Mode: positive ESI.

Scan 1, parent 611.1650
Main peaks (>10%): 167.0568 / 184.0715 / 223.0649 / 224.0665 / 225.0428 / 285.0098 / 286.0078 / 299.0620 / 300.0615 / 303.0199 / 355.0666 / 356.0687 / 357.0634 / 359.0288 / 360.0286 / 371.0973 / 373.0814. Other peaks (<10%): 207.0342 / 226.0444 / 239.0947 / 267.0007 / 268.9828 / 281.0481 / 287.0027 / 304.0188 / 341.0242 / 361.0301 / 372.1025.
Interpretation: Likely siloxane background ion. Observed at 497 s.

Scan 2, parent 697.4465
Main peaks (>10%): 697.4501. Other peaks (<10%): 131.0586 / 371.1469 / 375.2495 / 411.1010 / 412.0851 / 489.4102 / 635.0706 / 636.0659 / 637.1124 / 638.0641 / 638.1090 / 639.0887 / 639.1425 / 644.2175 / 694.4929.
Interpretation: Ion formula probably C36H66NaO11+. Another ion of the same compound would help confirm this. Observed at 399 s.

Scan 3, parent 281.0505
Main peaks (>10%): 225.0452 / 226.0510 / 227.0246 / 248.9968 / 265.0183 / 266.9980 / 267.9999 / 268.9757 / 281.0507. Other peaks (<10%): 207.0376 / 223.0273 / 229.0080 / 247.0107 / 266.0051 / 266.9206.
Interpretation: Likely siloxane background ion. Observed at 341 s.

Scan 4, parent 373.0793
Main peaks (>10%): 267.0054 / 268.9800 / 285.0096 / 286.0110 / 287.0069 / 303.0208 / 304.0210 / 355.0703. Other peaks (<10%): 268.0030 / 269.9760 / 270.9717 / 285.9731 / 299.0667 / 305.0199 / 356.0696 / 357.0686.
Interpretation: Likely siloxane background ion. Observed at 334 s.

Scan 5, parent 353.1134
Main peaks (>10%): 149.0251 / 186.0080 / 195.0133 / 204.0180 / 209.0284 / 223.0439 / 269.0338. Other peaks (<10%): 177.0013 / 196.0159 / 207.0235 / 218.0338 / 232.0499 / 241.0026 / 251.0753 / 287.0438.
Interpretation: Formula candidates: C11H21N4O7S+ (score 0.41, explains 100%). Observed at 293 s.

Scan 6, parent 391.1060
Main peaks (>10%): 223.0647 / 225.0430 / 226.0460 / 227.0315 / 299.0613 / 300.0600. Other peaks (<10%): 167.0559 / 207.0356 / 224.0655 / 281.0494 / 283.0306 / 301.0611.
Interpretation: Likely siloxane background ion. Observed at 401 s.

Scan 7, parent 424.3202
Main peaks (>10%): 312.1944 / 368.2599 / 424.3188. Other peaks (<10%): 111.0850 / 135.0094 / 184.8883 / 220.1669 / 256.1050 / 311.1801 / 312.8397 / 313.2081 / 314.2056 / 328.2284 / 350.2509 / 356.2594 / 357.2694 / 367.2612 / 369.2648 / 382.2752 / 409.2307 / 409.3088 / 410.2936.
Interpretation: Mass differences fit C3H6 to 382.2752, C4H8 to 368.2599, C5H8 to 356.2594. Ion formula probably C28H42NO2+. A better scan would help confirm this. Observed at 504 s.

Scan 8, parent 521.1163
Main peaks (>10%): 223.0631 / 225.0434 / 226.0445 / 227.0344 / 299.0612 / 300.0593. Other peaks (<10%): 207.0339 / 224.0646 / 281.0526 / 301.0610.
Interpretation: Likely siloxane background ion. Observed at 402 s.

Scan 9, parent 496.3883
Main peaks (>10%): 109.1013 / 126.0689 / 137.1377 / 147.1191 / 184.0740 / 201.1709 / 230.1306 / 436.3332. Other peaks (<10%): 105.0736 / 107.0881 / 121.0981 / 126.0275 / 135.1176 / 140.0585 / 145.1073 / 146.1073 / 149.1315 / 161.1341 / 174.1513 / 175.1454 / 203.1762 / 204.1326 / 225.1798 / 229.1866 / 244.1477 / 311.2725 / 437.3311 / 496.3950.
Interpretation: Low-mass fragments fit 145.1073 C5H13N4O+, 135.1176 C10H15+, 109.1013 C8H13+. Observed at 408 s.

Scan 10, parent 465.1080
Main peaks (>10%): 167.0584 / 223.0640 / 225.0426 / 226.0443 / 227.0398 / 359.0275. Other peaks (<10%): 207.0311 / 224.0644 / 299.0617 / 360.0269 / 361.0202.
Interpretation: Likely siloxane background ion. Observed at 377 s.

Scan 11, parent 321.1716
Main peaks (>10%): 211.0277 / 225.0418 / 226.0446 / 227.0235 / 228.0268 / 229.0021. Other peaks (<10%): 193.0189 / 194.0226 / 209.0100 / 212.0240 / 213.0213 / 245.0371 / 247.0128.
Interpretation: Reads as iron adduct ion (FeC14H33O4+). Observed at 414 s.

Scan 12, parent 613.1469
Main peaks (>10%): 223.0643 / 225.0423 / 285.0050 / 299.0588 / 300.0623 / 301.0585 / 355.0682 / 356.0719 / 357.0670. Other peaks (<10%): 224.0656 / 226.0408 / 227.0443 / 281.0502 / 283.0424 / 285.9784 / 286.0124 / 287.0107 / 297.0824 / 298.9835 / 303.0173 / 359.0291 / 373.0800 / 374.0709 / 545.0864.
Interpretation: Likely siloxane background ion. Observed at 444 s.

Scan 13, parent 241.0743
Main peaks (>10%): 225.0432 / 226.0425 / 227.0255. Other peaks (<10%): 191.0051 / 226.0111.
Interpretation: Likely siloxane background ion. Observed at 488 s.

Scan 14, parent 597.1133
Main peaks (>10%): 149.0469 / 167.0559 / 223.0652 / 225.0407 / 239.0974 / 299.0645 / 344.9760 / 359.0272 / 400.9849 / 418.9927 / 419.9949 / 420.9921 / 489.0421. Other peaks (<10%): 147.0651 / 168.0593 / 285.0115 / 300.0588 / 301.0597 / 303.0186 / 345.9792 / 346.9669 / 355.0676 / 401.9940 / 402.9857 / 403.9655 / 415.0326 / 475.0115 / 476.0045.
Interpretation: Likely siloxane background ion. Observed at 465 s.

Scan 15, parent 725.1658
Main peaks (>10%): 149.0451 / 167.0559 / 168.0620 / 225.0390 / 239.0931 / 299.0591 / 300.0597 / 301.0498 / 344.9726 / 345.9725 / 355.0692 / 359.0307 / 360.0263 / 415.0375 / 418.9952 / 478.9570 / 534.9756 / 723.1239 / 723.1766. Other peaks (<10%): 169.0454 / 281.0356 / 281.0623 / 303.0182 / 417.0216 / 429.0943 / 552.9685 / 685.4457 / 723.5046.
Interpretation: Likely siloxane background ion. Observed at 538 s.

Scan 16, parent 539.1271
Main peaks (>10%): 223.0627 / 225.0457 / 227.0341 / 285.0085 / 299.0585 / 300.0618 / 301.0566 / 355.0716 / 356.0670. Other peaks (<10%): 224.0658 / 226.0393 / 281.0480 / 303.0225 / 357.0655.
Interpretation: Likely siloxane background ion. Observed at 406 s.

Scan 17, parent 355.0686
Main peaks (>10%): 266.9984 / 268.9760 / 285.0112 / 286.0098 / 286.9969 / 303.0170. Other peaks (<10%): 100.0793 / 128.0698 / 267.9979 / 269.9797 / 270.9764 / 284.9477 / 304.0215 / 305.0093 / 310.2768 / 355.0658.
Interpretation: Likely siloxane background ion. Observed at 334 s.

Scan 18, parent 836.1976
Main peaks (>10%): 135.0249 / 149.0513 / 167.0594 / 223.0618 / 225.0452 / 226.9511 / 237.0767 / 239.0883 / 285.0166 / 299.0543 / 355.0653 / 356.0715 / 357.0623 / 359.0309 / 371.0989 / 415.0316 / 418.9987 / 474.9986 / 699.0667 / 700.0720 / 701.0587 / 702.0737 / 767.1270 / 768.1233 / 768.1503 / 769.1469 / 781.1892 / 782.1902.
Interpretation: Likely siloxane background ion. A better scan would help confirm this. Observed at 543 s.

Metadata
Source given for the study: animalia
Instrument: maXis
Preparation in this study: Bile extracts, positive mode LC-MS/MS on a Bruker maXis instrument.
Method: positive mode LC-MS/MS, maXis
Material: bile
Title: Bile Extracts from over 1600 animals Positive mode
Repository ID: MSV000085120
